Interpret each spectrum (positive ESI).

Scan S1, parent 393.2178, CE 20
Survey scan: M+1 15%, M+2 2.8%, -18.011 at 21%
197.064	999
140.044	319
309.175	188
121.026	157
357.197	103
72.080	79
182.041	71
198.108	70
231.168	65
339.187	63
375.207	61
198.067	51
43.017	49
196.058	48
Mass differences fit 2 H2O to 357.197. Small ions: 72.080 C4H10N+. Retention 347 s.

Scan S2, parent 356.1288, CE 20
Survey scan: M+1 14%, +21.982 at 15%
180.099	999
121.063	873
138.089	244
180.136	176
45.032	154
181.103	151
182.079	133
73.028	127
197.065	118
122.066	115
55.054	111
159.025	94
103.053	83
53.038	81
Mass differences fit C6H8O6 to 180.099. Ion formula probably C16H22NO8+. This scan alone may not settle the call. Confidence 0.79. Retention 346 s.

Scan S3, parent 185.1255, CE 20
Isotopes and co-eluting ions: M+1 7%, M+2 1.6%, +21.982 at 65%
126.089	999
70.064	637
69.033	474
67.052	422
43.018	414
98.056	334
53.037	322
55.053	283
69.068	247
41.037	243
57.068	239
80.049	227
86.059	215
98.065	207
Tentatively N-[3-(2-oxopyrrolidin-1-yl)propyl]acetamide, CC(=O)NCCCN1CCCC1=O (C9H16N2O2, [M+H]+). This scan alone may not settle the call. Confidence 0.58. Retention 346 s.
Ranked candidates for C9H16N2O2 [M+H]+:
- N-[3-(2-oxopyrrolidin-1-yl)propyl]acetamide, CC(=O)NCCCN1CCCC1=O: 0.58
- 1-[3-(ethenoxyamino)propyl]pyrrolidin-2-one, C=CONCCCN1CCCC1=O: 0.03
- other: 0.39

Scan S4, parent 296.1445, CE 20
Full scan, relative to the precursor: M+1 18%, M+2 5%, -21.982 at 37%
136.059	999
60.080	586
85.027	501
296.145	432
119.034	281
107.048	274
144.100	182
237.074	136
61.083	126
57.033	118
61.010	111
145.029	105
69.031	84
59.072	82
Ion formula C15H22NO5+; adduct and structure open. This scan alone may not settle the call. Confidence 0.94. Retention 347 s.
Ranked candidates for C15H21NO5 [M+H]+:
- 4-hydroxyphenylacetoylcarnitine, C[N+](C)(C)CC(CC(=O)[O-])OC(=O)Cc1ccc(O)cc1: 0.23
- other: 0.77

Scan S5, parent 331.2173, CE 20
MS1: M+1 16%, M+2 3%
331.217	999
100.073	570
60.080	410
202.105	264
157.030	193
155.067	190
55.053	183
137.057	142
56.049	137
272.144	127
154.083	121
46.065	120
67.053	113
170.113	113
Mass differences fit C3H9N to 272.144. Small ions: 60.080 C3H10N+, 56.049 C3H6N+, 55.053 C4H7+. Retention 347 s.

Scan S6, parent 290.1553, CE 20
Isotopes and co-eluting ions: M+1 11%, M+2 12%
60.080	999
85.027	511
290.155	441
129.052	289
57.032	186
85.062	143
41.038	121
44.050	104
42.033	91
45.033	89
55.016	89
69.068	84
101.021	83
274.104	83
Ion formula probably C13H24NO6+. This scan alone may not settle the call. Confidence 0.80. Retention 346 s.

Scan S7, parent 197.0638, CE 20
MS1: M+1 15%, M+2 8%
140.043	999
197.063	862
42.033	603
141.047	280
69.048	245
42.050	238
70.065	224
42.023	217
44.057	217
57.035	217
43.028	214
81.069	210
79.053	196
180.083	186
Small ions: 140.043 C5H6N3O2+, 42.033 C2H4N+. Candidate ion formulas, none certain: C7H9N4O3+, score 0.10. Retention 344 s.

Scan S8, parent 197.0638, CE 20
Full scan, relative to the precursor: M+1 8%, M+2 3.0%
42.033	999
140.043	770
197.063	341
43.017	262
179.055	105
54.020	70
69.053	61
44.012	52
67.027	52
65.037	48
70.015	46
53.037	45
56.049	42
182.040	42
Mass differences fit H2O to 179.055. Peaks explained: 140.043 C5H6N3O2+, 43.017 C2H3O+, 42.033 C2H4N+. [M+H]+ of C7H8N4O3; a weak lead is 1,7-dimethyluric acid, Cn1c(=O)[nH]c2[nH]c(=O)n(C)c2c1=O or something close to it. Class: Imidazopyrimidines. Confidence 0.50. Retention 345 s.
Ranked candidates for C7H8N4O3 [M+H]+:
- 1,7-dimethyluric acid, Cn1c(=O)[nH]c2[nH]c(=O)n(C)c2c1=O: 0.48
- 1,9-dimethyluric acid, Cn1c(=O)[nH]c2c([nH]c(=O)n2C)c1=O: 0.05
- other: 0.47

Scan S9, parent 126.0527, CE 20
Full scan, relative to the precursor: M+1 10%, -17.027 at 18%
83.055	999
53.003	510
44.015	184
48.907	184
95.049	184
Ion formula probably C6H8NO2+. May be an in-source fragment. Much of the strong signal is not assigned to this ion. Retention 347 s.

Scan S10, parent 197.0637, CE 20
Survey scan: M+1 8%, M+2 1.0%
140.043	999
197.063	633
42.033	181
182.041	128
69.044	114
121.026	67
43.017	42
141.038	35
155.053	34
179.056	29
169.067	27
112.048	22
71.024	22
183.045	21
Ion formula probably C9H10NO4+. What was isolated is the M+1 isotope of that ion. Retention 348 s.

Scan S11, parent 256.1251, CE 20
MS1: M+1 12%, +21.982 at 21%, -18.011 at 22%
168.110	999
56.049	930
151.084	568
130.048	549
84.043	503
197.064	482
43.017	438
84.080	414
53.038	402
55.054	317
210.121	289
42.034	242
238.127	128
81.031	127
Mass differences fit CH2O2 to 210.121. Small ions: 84.080 C5H10N+, 56.049 C3H6N+, 43.017 C2H3O+. Candidate ion formulas, none certain: C11H18N3O4+, score 0.33. Retention 345 s.

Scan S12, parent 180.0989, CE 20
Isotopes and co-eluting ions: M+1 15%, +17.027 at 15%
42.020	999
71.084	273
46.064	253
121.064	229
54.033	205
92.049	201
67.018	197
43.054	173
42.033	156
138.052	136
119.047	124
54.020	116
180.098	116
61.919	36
Mass differences fit C3H6 to 138.052. Ion formula probably C10H14NO2+. This scan alone may not settle the call. Confidence 0.85. Retention 346 s.
Ranked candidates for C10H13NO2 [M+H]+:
- fusaric acid, CCCCc1ccc(C(=O)O)nc1: 0.14
- other: 0.86

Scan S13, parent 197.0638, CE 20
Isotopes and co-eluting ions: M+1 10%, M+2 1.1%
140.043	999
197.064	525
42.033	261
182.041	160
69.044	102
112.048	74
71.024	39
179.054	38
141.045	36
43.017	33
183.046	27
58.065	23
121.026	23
Ion formula C7H9N4O3+; adduct and structure open. This scan alone may not settle the call. Retention 346 s.

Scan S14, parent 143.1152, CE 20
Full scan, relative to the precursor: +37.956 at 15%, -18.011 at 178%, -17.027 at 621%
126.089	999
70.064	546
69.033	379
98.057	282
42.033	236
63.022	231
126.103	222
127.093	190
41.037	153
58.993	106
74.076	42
Mass differences fit NH3 to 126.089, C2H7N to 98.057. Tentatively 1-(3-aminopropyl)pyrrolidin-2-one, NCCCN1CCCC1=O (C7H14N2O, [M+H]+). This scan alone may not settle the call. Confidence 0.62. Retention 344 s.
Ranked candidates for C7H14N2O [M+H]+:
- 1-(3-aminopropyl)pyrrolidin-2-one, NCCCN1CCCC1=O: 0.62
- other: 0.38

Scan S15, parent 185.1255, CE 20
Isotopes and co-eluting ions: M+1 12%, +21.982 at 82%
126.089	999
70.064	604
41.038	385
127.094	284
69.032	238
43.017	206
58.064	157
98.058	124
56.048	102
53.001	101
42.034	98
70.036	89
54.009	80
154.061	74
Assigned ions: 126.089 C7H12NO+, 70.064 C4H8N+. Tentatively N-[3-(2-oxopyrrolidin-1-yl)propyl]acetamide, CC(=O)NCCCN1CCCC1=O (C9H16N2O2, [M+H]+). Confidence 0.61. Retention 345 s.
Ranked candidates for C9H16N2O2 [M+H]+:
- N-[3-(2-oxopyrrolidin-1-yl)propyl]acetamide, CC(=O)NCCCN1CCCC1=O: 0.61
- 1-[3-(ethenoxyamino)propyl]pyrrolidin-2-one, C=CONCCCN1CCCC1=O: 0.03
- other: 0.36

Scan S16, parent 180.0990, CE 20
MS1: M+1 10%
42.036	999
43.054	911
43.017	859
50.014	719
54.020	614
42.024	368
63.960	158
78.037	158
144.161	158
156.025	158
Ion formula probably C10H14NO2+. This scan alone may not settle the call. Much of the strong signal is not assigned to this ion. Retention 347 s.

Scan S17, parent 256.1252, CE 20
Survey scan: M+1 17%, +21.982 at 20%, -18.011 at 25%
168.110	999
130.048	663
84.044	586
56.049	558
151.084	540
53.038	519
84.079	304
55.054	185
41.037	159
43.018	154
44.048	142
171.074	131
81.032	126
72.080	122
Small ions: 84.079 C5H10N+, 56.049 C3H6N+, 55.054 C4H7+. Retention 345 s.

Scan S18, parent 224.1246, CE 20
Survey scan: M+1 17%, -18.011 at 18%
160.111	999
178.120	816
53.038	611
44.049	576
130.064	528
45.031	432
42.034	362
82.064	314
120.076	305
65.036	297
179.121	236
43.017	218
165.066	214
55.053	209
Mass differences fit CH2O2 to 178.120, CH2O2 + H2O to 160.111. Ion formula C12H18NO3+; adduct and structure open. This scan alone may not settle the call. Confidence 0.95. Retention 345 s.

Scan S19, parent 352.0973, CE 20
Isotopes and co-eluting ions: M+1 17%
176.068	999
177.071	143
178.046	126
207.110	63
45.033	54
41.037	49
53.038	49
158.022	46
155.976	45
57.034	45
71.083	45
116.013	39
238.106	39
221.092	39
Mass differences fit C6H8O6 to 176.068. Ion formula probably C16H18NO8+. This scan alone may not settle the call. Confidence 0.78. Retention 344 s.

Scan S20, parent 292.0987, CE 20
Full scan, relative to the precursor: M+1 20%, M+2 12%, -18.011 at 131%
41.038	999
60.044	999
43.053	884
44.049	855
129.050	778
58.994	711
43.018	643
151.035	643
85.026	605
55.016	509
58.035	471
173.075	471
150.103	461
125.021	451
Ion formula probably C11H18NO8+. This ion alone may not settle the call. Confidence 0.63. Retention 345 s.

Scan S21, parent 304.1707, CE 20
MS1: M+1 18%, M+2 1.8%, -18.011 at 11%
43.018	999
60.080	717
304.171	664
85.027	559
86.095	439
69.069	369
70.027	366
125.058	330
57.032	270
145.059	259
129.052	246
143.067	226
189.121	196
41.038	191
Assigned ions: 60.080 C3H10N+, 43.018 C2H3O+. C14H26NO6+; most likely C14H25NO6 as [M+H]+. No structure assigned. Confidence 0.83. Retention 348 s.

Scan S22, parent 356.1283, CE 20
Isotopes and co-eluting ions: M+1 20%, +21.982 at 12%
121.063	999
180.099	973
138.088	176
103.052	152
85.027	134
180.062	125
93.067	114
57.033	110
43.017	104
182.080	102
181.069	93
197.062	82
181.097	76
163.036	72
Mass differences fit C6H8O6 to 180.099. Ion formula probably C16H22NO8+. This scan alone may not settle the call. Confidence 0.75. Retention 346 s.

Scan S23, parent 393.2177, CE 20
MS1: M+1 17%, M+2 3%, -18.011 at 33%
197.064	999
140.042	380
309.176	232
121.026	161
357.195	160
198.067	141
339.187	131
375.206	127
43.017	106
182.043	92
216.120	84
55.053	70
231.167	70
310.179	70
Mass differences fit H2O to 375.206, 2 H2O to 357.195, 3 H2O to 339.187. Small ions: 55.053 C4H7+, 43.017 C2H3O+. Retention 346 s.

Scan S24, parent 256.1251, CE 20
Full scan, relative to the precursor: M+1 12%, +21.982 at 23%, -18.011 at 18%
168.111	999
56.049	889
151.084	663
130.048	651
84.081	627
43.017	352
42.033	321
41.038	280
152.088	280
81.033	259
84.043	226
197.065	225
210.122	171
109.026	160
Mass differences fit CH2O2 to 210.122. Small ions: 84.081 C5H10N+, 56.049 C3H6N+, 43.017 C2H3O+. Candidate ion formulas, none certain: C11H18N3O4+, score 0.25. Retention 346 s.

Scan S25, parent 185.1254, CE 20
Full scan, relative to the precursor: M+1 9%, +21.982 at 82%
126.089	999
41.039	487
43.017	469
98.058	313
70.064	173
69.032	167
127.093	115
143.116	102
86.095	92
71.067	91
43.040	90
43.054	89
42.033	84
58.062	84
Mass differences fit C2H2O to 143.116. Tentatively N-[3-(2-oxopyrrolidin-1-yl)propyl]acetamide, CC(=O)NCCCN1CCCC1=O (C9H16N2O2, [M+H]+). Class: Pyrrolidines. Confidence 0.61. Retention 345 s.
Ranked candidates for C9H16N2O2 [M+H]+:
- N-[3-(2-oxopyrrolidin-1-yl)propyl]acetamide, CC(=O)NCCCN1CCCC1=O: 0.61
- 1-[3-(ethenoxyamino)propyl]pyrrolidin-2-one, C=CONCCCN1CCCC1=O: 0.03
- other: 0.36

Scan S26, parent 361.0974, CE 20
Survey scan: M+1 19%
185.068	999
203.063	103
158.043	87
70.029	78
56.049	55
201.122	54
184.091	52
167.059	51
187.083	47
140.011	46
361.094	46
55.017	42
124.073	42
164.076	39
Mass differences fit C6H8O6 to 185.068. Small ions: 70.029 C3H4NO+, 56.049 C3H6N+. Retention 345 s.

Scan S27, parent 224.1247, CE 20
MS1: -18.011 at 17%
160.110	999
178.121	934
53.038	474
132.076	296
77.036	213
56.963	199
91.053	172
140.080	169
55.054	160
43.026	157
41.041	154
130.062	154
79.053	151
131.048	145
Mass differences fit CH2O2 to 178.121, CH2O2 + H2O to 160.110. Fragment formulas: 178.121 C11H16NO+, 160.110 C11H14N+, 77.036 C6H5+, 53.038 C4H5+. Ion formula probably C12H18NO3+. Confidence 0.61. Retention 344 s.

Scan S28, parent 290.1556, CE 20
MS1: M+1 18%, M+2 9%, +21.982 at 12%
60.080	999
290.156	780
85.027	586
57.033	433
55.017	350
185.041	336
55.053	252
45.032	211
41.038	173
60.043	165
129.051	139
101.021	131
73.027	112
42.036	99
Ion formula probably C13H24NO6+. Confidence 0.57. Retention 345 s.

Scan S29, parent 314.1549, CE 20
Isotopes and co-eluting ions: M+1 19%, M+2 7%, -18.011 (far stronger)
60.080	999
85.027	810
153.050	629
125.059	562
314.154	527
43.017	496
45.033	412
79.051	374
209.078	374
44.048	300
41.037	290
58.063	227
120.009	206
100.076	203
Small ions: 60.080 C3H10N+, 45.033 C2H5O+, 43.017 C2H3O+. Retention 345 s.

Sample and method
Organism or sample type: Homo sapiens
Acquired on: Bruker TIMS tof MS
Preparation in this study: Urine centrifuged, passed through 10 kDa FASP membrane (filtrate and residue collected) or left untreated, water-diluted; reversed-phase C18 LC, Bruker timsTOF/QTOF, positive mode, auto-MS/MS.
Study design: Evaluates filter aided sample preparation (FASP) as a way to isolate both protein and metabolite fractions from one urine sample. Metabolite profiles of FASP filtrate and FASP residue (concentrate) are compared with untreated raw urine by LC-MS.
Material: urine
Extract: untreated raw urine
Run details: factor: Metabolite peak Area; sample source: Urine
Title: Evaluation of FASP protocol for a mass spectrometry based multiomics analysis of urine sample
